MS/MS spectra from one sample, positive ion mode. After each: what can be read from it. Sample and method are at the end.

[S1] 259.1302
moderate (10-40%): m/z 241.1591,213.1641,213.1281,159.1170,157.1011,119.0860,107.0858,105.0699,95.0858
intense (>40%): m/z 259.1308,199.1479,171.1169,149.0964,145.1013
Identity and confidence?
By mass alone: 149.0964 C10H13O+, 119.0860 C9H11+, 107.0858 C8H11+, 105.0699 C8H9+, 95.0858 C7H11+. RT = 9.5 min

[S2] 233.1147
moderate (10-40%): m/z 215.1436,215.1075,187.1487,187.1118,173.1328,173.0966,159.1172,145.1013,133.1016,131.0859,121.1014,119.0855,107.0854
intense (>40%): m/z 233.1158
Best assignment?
By mass alone: 121.1014 C9H13+, 119.0855 C9H11+, 107.0854 C8H11+. RT = 9.5 min

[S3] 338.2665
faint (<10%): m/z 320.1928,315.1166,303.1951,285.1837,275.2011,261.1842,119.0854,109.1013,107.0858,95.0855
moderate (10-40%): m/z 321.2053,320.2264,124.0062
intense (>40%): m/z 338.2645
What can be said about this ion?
By mass alone: 119.0854 C9H11+, 109.1013 C8H13+, 107.0858 C8H11+, 95.0855 C7H11+. RT = 9.5 min

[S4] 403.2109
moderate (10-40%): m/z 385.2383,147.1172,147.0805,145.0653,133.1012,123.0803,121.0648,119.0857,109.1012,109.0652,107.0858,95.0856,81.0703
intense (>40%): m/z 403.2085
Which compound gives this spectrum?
By mass alone: 147.1172 C11H15+, 121.0648 C8H9O+, 119.0857 C9H11+, 109.1012 C8H13+, 109.0652 C7H9O+, 107.0858 C8H11+, 95.0856 C7H11+, 81.0703 C6H9+. RT = 9.5 min

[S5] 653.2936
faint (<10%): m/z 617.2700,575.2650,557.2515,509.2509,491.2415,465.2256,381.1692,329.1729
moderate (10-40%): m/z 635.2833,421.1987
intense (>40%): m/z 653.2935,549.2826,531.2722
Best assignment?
Not annotated. RT = 9.6 min

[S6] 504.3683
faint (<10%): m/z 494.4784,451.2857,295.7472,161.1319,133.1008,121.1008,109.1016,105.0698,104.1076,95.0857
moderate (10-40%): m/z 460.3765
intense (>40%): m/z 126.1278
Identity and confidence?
By mass alone: 126.1278 C8H16N+. RT = 9.6 min

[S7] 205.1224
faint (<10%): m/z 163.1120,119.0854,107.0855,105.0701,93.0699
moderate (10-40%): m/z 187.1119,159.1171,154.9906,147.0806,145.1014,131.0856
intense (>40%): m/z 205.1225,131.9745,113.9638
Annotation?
By mass alone: 163.1120 C11H15O+, 131.0856 C10H11+, 119.0854 C9H11+, 107.0855 C8H11+, 105.0701 C8H9+, 93.0699 C7H9+. RT = 9.6 min

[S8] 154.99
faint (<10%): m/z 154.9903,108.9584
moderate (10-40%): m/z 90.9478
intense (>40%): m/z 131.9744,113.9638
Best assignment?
Reads as iron adduct ion (FeC4H7N2O+). RT = 9.6 min

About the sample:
Source given for the study: environmental samples
MS platform: Q Exactive
This injection: extract: PPL solid-phase extraction, methanol elution; latitude and longitude as deposited: 34.85 N, 121.48 W; method: C18 reverse phase, positive ESI, Q Exactive; material: seawater dissolved organic matter
Study: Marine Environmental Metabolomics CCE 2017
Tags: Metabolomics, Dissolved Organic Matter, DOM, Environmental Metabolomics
